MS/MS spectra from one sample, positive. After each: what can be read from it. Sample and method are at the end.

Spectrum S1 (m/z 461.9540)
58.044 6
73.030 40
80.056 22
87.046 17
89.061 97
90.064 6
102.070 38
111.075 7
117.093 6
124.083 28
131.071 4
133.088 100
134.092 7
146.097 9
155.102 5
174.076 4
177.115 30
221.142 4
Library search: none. No confident formula. Small ions: 117.093 C6H13O2+, 89.061 C4H9O2+, 87.046 C4H7O2+, 73.030 C3H5O2+. Retention 4.2 min.

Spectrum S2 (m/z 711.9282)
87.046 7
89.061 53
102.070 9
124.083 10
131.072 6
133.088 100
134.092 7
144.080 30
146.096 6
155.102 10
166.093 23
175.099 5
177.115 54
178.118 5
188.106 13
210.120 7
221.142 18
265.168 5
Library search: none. No confident formula. Small ions: 89.061 C4H9O2+, 87.046 C4H7O2+. Retention 4.2 min.

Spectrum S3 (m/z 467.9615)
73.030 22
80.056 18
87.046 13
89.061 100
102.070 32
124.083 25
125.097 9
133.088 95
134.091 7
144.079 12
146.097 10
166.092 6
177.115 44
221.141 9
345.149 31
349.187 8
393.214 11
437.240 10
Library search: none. No confident formula. Small ions: 89.061 C4H9O2+, 87.046 C4H7O2+, 73.030 C3H5O2+. Retention 4.2 min.

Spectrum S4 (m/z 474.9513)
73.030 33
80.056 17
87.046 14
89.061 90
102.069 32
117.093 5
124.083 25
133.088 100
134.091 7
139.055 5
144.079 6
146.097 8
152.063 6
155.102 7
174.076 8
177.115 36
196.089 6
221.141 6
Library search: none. No confident formula. Small ions: 117.093 C6H13O2+, 89.061 C4H9O2+, 87.046 C4H7O2+, 73.030 C3H5O2+. Retention 4.2 min.

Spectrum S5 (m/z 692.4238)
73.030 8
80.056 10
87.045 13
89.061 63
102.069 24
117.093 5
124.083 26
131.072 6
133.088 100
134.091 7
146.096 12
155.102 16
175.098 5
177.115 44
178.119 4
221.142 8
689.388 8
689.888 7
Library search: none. No confident formula. Small ions: 89.061 C4H9O2+, 87.045 C4H7O2+, 73.030 C3H5O2+. Retention 4.2 min.

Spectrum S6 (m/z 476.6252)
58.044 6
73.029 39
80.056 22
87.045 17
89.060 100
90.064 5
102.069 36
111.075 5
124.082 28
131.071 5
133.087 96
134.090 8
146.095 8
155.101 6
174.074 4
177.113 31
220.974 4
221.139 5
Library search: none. No confident formula. Small ions: 89.060 C4H9O2+, 87.045 C4H7O2+, 73.029 C3H5O2+. Retention 4.2 min.

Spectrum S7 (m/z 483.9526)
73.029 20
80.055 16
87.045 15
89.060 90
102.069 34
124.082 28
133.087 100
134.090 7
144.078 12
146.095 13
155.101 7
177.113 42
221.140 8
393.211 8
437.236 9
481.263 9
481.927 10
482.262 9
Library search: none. No confident formula. Small ions: 89.060 C4H9O2+, 87.045 C4H7O2+, 73.029 C3H5O2+. Retention 4.2 min.

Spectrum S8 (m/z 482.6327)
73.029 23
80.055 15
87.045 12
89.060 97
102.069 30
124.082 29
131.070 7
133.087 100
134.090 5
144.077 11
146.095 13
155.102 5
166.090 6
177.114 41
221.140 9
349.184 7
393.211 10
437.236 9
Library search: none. No confident formula. Small ions: 89.060 C4H9O2+, 87.045 C4H7O2+, 73.029 C3H5O2+. Retention 4.2 min.

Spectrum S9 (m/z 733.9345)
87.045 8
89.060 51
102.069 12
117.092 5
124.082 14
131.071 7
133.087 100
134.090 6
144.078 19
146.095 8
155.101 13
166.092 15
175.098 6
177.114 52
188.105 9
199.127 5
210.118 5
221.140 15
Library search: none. No confident formula. Small ions: 89.060 C4H9O2+, 87.045 C4H7O2+. Retention 4.2 min.

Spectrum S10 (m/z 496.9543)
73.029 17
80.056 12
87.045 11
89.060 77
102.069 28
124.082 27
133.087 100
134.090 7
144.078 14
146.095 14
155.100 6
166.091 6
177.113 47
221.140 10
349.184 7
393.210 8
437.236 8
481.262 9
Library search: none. No confident formula. Small ions: 89.060 C4H9O2+, 87.045 C4H7O2+, 73.029 C3H5O2+. Retention 4.2 min.

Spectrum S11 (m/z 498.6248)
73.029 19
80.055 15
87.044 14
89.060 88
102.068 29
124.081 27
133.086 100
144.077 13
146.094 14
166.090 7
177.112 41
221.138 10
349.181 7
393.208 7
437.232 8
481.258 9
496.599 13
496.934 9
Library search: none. No confident formula. Small ions: 89.060 C4H9O2+, 87.044 C4H7O2+, 73.029 C3H5O2+. Retention 4.2 min.

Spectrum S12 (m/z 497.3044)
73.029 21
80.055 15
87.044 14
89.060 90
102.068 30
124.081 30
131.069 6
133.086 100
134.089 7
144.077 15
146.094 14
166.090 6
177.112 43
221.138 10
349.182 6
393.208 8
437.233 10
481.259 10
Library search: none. No confident formula. Small ions: 89.060 C4H9O2+, 87.044 C4H7O2+, 73.029 C3H5O2+. Retention 4.2 min.

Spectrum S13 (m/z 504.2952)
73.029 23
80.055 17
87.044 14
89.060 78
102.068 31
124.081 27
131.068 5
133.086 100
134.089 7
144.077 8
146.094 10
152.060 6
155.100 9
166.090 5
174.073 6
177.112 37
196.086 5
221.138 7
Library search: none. No confident formula. Small ions: 89.060 C4H9O2+, 87.044 C4H7O2+, 73.029 C3H5O2+. Retention 4.2 min.

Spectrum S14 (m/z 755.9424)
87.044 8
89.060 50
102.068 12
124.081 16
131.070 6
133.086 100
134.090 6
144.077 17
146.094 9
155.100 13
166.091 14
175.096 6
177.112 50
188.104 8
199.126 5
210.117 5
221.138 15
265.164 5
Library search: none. No confident formula. Small ions: 89.060 C4H9O2+, 87.044 C4H7O2+. Retention 4.2 min.

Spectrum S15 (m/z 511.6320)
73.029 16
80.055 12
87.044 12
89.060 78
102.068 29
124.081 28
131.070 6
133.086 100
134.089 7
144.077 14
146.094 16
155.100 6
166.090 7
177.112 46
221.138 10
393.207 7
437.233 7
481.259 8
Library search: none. No confident formula. Small ions: 89.060 C4H9O2+, 87.044 C4H7O2+, 73.029 C3H5O2+. Retention 4.2 min.

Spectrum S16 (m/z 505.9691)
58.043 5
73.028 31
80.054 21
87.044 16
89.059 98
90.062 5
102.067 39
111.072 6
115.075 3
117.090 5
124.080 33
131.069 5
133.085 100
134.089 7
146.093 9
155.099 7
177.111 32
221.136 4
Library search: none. No confident formula. Small ions: 89.059 C4H9O2+, 87.044 C4H7O2+, 73.028 C3H5O2+. Retention 4.2 min.

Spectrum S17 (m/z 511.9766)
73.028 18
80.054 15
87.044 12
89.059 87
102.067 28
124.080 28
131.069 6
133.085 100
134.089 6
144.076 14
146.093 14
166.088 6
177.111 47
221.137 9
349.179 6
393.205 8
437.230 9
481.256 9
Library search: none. No confident formula. Small ions: 89.059 C4H9O2+, 87.044 C4H7O2+, 73.028 C3H5O2+. Retention 4.2 min.

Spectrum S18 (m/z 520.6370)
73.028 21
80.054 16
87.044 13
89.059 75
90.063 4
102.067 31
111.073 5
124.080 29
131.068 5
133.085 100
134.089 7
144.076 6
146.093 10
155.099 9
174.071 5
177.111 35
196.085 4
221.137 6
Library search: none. No confident formula. Small ions: 89.059 C4H9O2+, 87.044 C4H7O2+, 73.028 C3H5O2+. Retention 4.3 min.

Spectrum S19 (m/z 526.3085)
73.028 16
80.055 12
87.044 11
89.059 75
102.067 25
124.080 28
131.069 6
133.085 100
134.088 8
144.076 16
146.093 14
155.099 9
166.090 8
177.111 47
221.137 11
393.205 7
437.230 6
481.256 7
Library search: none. No confident formula. Small ions: 89.059 C4H9O2+, 87.044 C4H7O2+, 73.028 C3H5O2+. Retention 4.3 min.

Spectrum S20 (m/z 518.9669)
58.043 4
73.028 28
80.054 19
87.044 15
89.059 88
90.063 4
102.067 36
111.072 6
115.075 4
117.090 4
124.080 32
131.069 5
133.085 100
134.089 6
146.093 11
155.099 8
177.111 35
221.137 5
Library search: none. No confident formula. Small ions: 89.059 C4H9O2+, 87.044 C4H7O2+, 73.028 C3H5O2+. Retention 4.3 min.

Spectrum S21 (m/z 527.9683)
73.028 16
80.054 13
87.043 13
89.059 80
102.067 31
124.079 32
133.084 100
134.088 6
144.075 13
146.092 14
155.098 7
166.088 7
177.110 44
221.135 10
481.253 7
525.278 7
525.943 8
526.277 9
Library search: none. No confident formula. Small ions: 89.059 C4H9O2+, 87.043 C4H7O2+, 73.028 C3H5O2+. Retention 4.3 min.

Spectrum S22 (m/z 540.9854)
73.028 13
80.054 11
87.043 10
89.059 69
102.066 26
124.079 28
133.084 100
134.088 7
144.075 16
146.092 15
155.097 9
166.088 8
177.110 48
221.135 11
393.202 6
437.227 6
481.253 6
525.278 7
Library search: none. No confident formula. Small ions: 144.075 C5H10N3O2+, 89.059 C4H9O2+, 87.043 C4H7O2+, 73.028 C3H5O2+. Retention 4.3 min.

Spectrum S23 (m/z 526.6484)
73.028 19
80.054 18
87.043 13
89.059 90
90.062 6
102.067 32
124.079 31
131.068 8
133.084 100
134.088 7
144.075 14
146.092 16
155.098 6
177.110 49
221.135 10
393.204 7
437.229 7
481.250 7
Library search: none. No confident formula. Small ions: 89.059 C4H9O2+, 87.043 C4H7O2+, 73.028 C3H5O2+. Retention 4.3 min.

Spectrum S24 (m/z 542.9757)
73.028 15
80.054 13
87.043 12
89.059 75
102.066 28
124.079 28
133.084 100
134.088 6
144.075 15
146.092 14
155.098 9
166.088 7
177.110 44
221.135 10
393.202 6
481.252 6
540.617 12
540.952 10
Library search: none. No confident formula. Small ions: 144.075 C5H10N3O2+, 89.059 C4H9O2+, 87.043 C4H7O2+, 73.028 C3H5O2+. Retention 4.3 min.

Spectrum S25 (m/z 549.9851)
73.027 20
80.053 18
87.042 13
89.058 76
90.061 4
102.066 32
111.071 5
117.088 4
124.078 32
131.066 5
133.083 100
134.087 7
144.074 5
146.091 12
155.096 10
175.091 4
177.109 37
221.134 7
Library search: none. No confident formula. Small ions: 146.091 C5H12N3O2+, 73.027 C3H5O2+. Retention 4.3 min.

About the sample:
Organism or sample type: Homo sapiens
MS platform: impact
Study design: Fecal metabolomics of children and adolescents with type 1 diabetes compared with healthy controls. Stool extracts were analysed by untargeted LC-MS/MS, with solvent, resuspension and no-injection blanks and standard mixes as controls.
Extract: methanol-water (1:1)
Clinical group: type 1 diabetes
Method: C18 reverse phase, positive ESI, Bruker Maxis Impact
Material: feces
Study: SEED Grants - - Fecal
